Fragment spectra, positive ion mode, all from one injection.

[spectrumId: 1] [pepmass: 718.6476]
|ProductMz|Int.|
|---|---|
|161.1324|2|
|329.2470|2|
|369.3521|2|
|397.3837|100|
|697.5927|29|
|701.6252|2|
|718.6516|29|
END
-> Tentatively SE 29:1/20:4, CCC=CCC=CCC=CCC=CCCCCCCC(=O)OC1CCC2(C)C(=CCC3C2CCC2(C)C(C(C)CCC(CC)C(C)C)CCC32)C1 or a related isomer (C49H80O2, [M+NH4]+). Estimated probability 0.59. RT = 644 s.
Peak formulas, by exact mass: m/z 397.3837 C29H49+; m/z 718.6516 C49H84NO2+ precursor
Ranked candidates for C49H80O2 [M+NH4]+: SE 29:1/20:4, CCC=CCC=CCC=CCC=CCCCCCCC(=O)OC1CCC2(C)C(=CCC3C2CCC2(C)C(C(C)CCC(CC)C(C)C)CCC32)C1 (0.59); CCCCCC=CC=CC=CC=CCCCCCCCC(=O)OC1CCC2(C)C(=CCC3C2CCC2(C)C(C(C)CCC(C)C(C)C)CCC32)C1 (0.03); something else (0.38)

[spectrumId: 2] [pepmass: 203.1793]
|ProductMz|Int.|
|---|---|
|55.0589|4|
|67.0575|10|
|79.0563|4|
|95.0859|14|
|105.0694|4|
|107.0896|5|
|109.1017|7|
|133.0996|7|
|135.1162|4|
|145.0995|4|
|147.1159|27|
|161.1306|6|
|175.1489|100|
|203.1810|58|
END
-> Ion formula probably C15H23+. A better scan would help confirm this. Estimated probability 0.74. RT = 631 s.
Peak formulas, by exact mass: m/z 95.0859 C7H11+; m/z 109.1017 C8H13+ (C7H10 lost); m/z 175.1489 C13H19+ (C2H4 lost); m/z 203.1810 C15H23+ precursor

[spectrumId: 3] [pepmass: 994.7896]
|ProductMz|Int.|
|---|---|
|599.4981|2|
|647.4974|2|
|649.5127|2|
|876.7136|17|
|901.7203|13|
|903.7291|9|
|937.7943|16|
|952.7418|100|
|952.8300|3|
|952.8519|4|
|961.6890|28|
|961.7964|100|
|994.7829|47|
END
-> Ion formula probably C65H104NO6+. Estimated probability 0.80. RT = 600 s.
Peak formulas, by exact mass: m/z 876.7136 C56H94NO6+; m/z 901.7203 C58H95NO6+•; m/z 937.7943 C63H103NO4+•; m/z 952.7418 C62H98NO6+ (C3H6 lost); m/z 994.7829 C65H104NO6+ precursor

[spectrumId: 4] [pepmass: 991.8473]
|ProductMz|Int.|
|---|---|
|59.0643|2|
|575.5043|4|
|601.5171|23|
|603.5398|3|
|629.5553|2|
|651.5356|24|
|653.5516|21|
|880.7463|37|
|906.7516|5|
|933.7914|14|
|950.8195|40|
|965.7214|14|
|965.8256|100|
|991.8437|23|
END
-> Ion formula probably C63H111N2O6+. This ion alone may not settle the call. Estimated probability 0.70. RT = 620 s.
Peak formulas, by exact mass: m/z 601.5171 C34H69N2O6+; m/z 880.7463 C56H98NO6+; m/z 933.7914 C61H105O6+ (C2H6N2 lost); m/z 950.8195 C61H108NO6+ (C2H3N lost); m/z 991.8437 C63H111N2O6+ precursor

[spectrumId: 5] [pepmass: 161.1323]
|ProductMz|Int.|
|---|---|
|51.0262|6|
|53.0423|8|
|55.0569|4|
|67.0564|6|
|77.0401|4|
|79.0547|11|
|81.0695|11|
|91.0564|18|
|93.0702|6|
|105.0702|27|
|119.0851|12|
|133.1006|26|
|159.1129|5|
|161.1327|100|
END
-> Composition C12H17+; not identified further. A better scan would help confirm this. RT = 628 s

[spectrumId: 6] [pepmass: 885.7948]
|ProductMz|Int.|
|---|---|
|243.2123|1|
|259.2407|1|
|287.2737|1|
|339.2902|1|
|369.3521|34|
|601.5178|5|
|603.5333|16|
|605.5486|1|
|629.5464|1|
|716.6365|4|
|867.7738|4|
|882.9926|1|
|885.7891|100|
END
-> C57H105O6+; most likely C57H104O6 as [M+H]+. No structure assigned. Estimated probability 0.80. RT = 637 s.
Peak formulas, by exact mass: m/z 369.3521 C27H45+; m/z 601.5178 C39H69O4+; m/z 716.6365 C46H84O5+•; m/z 885.7891 C57H105O6+ precursor

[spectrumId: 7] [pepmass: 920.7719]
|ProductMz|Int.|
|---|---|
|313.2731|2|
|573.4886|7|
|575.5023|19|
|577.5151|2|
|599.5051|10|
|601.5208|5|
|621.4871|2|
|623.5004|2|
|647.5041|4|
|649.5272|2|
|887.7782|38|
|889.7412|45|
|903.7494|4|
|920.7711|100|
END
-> Composition C59H102NO6+; not identified further. RT = 607 s

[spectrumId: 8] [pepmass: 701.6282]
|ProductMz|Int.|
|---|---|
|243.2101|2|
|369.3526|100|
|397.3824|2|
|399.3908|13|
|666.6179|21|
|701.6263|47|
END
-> Ion formula probably C49H81O2+. A better scan would help confirm this. Estimated probability 0.70. RT = 646 s.
Peak formulas, by exact mass: m/z 369.3526 C27H45+; m/z 701.6263 C49H81O2+ precursor
Ranked candidates for C49H80O2 [M+H]+: CCCCCC=CC=CC=CC=CCCCCCCCC(=O)OC1CCC2(C)C(=CCC3C2CCC2(C)C(C(C)CCC(C)C(C)C)CCC32)C1 (0.30); something else (0.70)

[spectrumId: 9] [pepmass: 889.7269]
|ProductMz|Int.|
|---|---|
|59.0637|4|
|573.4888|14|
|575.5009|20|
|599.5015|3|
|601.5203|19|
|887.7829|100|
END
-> Ion formula probably C56H98NaO6+. RT = 607 s

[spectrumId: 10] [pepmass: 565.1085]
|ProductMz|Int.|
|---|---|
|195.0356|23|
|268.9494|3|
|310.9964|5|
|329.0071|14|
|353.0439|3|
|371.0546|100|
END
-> Candidate ion formulas, none certain: C23H27NaO13P+, score 0.28. RT = 578 s

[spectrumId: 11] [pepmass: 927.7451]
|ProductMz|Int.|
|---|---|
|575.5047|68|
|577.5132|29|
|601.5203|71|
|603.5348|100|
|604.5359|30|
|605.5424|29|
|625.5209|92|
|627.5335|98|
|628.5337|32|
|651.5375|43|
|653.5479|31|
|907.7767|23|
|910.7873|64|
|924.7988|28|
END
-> Ion formula probably C61H99O6+. RT = 617 s.
Peak formulas, by exact mass: m/z 575.5047 C37H67O4+; m/z 601.5203 C39H69O4+; m/z 603.5348 C39H71O4+; m/z 625.5209 C41H69O4+; m/z 627.5335 C41H71O4+; m/z 651.5375 C43H71O4+

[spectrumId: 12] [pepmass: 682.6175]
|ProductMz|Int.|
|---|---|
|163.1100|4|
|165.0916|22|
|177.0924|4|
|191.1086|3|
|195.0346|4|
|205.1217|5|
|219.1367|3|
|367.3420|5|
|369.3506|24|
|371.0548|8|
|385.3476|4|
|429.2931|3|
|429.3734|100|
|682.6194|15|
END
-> Probably CE 18:2;O, C45H76O3, as [M+NH4]+. A better scan would help confirm this. Estimated probability 0.75. RT = 588 s.
Peak formulas, by exact mass: m/z 165.0916 C10H13O2+; m/z 429.3734 C29H49O2+; m/z 682.6194 C45H80NO3+ precursor

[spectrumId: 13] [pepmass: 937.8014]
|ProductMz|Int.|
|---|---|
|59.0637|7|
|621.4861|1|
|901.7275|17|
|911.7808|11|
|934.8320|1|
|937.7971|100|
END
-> Ion formula probably C59H105N2O6+. This ion alone may not settle the call. RT = 600 s

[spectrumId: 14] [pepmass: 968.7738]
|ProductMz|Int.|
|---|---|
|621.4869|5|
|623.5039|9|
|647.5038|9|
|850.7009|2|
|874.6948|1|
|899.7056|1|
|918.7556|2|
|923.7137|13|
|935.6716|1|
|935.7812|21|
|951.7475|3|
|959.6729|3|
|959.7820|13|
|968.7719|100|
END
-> Composition C63H102NO6+; not identified further. Likely class: Glycerolipids. Estimated probability 0.96. RT = 593 s.
Peak formulas, by exact mass: m/z 621.4869 C41H65O4+; m/z 623.5039 C41H67O4+; m/z 647.5038 C43H67O4+; m/z 850.7009 C62H90O+•; m/z 874.6948 C56H92NO6+ (C7H10 lost); m/z 918.7556 C59H100NO6+ (C4H2 lost); m/z 923.7137 C61H95O6+ (C2H7N lost); m/z 951.7475 C63H99O6+ (NH3 lost); m/z 968.7719 C63H102NO6+ precursor

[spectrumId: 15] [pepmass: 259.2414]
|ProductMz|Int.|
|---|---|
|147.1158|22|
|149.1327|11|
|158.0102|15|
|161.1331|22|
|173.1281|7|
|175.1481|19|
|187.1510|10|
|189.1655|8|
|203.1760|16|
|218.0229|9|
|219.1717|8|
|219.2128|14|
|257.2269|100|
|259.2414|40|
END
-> Ion formula probably C19H31+. A better scan would help confirm this. RT = 632 s

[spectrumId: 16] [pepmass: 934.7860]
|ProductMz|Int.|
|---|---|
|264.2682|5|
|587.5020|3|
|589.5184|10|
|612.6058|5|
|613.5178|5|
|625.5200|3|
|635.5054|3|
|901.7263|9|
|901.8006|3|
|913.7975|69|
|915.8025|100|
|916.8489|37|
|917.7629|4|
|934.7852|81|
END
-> Composition C60H104NO6+; not identified further. Much of the strong signal is not assigned to this ion. RT = 610 s

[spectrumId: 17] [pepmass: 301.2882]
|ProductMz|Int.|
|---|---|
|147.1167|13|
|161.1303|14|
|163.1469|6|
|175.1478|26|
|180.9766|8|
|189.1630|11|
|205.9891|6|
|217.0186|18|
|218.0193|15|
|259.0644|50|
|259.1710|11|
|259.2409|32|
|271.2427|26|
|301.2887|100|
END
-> Neutral losses: C3H6 to 259.2409. Fragments with one fitting formula: 147.1167 C11H15+. RT = 641 s

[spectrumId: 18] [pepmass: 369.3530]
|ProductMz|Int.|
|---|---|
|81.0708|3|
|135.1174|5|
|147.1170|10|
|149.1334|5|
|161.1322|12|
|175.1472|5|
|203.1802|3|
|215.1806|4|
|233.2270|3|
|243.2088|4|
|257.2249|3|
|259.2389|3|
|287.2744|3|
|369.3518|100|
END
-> Tentatively Cholesterol, CC(C)CCCC(C)C1CCC2C3CC=C4CC(O)CCC4(C)C3CCC12C or a related isomer (C27H46O, [M+H-H2O]+). Estimated probability 0.60. RT = 616 s.
Peak formulas, by exact mass: m/z 81.0708 C6H9+; m/z 135.1174 C10H15+; m/z 147.1170 C11H15+; m/z 149.1334 C11H17+; m/z 161.1322 C12H17+; m/z 203.1802 C15H23+; m/z 215.1806 C16H23+; m/z 233.2270 C17H29+; m/z 287.2744 C21H35+ (C6H10 lost); m/z 369.3518 C27H45+ precursor
Ranked candidates for C27H46O [M+H-H2O]+: Cholesterol, CC(C)CCCC(C)C1CCC2C3CC=C4CC(O)CCC4(C)C3CCC12C (0.33); something else (0.67)

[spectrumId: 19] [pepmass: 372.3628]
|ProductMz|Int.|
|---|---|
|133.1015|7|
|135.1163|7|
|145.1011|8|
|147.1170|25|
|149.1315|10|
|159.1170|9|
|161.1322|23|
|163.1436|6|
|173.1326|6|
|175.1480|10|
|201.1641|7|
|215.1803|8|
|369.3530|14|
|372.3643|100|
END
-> Ion formula probably C26H46N+. Estimated probability 0.56. RT = 639 s.
Peak formulas, by exact mass: m/z 133.1015 C10H13+; m/z 145.1011 C11H13+; m/z 147.1170 C11H15+; m/z 159.1170 C12H15+; m/z 161.1322 C12H17+; m/z 173.1326 C13H17+; m/z 175.1480 C13H19+; m/z 201.1641 C15H21+; m/z 215.1803 C16H23+; m/z 372.3643 C26H46N+ precursor

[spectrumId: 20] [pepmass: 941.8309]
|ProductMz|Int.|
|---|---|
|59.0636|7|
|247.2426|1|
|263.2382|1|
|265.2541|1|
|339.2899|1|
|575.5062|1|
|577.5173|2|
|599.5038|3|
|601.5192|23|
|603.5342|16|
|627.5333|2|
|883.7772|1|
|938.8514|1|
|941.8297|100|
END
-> Ion formula probably C59H109N2O6+. This ion alone may not settle the call. Estimated probability 0.84. RT = 625 s.
Peak formulas, by exact mass: m/z 265.2541 C18H33O+; m/z 339.2899 C21H39O3+; m/z 577.5173 C32H69N2O6+; m/z 883.7772 C57H103O6+ (C2H6N2 lost); m/z 941.8297 C59H109N2O6+ precursor

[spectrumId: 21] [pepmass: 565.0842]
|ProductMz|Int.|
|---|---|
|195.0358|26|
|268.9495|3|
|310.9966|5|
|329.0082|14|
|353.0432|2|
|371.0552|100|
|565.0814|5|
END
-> Candidate ion formulas, none certain: C16H27N2O16P2+, score 0.43. RT = 601 s

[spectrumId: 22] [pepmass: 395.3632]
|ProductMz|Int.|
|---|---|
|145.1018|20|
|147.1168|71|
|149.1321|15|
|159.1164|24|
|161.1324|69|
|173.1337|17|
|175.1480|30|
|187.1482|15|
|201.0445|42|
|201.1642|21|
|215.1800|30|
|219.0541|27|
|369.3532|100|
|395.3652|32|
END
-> Fragments with one fitting formula: 173.1337 C13H17+, 161.1324 C12H17+, 149.1321 C11H17+, 147.1168 C11H15+, 145.1018 C11H13+. RT = 657 s

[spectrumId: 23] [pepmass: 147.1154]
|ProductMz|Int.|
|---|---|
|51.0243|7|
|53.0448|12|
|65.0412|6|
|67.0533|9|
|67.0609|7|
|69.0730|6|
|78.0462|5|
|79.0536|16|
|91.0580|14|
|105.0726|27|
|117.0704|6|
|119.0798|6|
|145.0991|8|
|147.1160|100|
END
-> Neutral losses: C5H8 to 79.0536. RT = 631 s

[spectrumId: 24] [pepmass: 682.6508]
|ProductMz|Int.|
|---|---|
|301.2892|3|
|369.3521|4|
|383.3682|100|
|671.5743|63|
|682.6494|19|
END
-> Ion formula probably C46H84NO2+. Estimated probability 0.64. RT = 665 s.
Peak formulas, by exact mass: m/z 369.3521 C27H45+; m/z 383.3682 C28H47+; m/z 682.6494 C46H84NO2+ precursor
Ranked candidates for C46H80O2 [M+NH4]+: SE 28:1/18:1, CCCCCCCCC=CCCCCCCCC(=O)OC1CCC2(C)C(=CCC3C2CCC2(C)C(C(C)CCC(C)C(C)C)CCC32)C1 (0.30); CCCCCCCCC=CCCCCCCCC(=O)OC1CCC2(C)C(=CCC3C2CCC2(C)C(C(C)CCCC(C)CC)CCC32)C1 (0.06); something else (0.64)

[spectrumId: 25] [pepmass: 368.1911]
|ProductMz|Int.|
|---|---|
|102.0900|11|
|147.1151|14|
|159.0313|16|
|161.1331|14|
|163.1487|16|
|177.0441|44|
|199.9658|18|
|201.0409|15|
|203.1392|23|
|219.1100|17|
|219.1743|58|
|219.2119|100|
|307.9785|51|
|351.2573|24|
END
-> Fragments with one fitting formula: 163.1487 C12H19+, 161.1331 C12H17+. RT = 656 s

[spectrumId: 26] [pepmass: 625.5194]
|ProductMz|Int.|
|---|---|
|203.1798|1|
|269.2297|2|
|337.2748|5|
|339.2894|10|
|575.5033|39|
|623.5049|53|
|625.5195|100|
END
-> Likely inorganic or metal-containing ion. Estimated probability 0.80. RT = 609 s

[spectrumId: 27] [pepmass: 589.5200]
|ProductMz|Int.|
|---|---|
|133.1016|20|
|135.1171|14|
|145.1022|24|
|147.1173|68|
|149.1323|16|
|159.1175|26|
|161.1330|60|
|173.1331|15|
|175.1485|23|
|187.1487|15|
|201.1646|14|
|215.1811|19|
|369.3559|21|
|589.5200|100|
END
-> Ion formula probably C38H69O4+. Estimated probability 0.65. RT = 629 s.
Peak formulas, by exact mass: m/z 133.1016 C10H13+; m/z 135.1171 C10H15+; m/z 145.1022 C11H13+; m/z 147.1173 C11H15+; m/z 149.1323 C11H17+; m/z 159.1175 C12H15+; m/z 161.1330 C12H17+; m/z 173.1331 C13H17+; m/z 175.1485 C13H19+; m/z 187.1487 C14H19+; m/z 201.1646 C15H21+; m/z 215.1811 C16H23+; m/z 589.5200 C38H69O4+ precursor

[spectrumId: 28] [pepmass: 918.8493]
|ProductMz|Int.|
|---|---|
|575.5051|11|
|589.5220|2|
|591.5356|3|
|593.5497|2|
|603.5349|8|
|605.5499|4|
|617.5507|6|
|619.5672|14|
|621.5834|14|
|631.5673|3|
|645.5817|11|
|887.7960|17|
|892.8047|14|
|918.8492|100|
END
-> Composition C58H112NO6+; not identified further. Estimated probability 1.00. RT = 655 s.
Peak formulas, by exact mass: m/z 575.5051 C37H67O4+; m/z 589.5220 C38H69O4+; m/z 591.5356 C38H71O4+; m/z 593.5497 C38H73O4+; m/z 603.5349 C39H71O4+; m/z 605.5499 C39H73O4+; m/z 617.5507 C40H73O4+; m/z 619.5672 C40H75O4+; m/z 621.5834 C40H77O4+; m/z 631.5673 C41H75O4+; m/z 645.5817 C42H77O4+; m/z 918.8492 C58H112NO6+ precursor

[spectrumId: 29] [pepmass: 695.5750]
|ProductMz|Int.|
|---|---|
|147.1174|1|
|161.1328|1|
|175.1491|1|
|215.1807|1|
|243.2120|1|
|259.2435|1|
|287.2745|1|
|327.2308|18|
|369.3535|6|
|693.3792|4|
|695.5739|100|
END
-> Probably CE 20:4, C47H76O2, as [M+Na]+. Estimated probability 0.78. RT = 629 s.
Peak formulas, by exact mass: m/z 147.1174 C11H15+; m/z 161.1328 C12H17+; m/z 327.2308 C20H32NaO2+; m/z 369.3535 C27H45+; m/z 695.5739 C47H76NaO2+ precursor

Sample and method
Sample origin: Mus musculus
Sample: treatment: control diet (maternal); material: plasma; time: 10.4 months of age; method: QTOF positive mode
Data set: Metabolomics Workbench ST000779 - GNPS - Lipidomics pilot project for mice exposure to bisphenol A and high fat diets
Keywords: Metabolomics Workbench, ST000779, MS analysis
Accession: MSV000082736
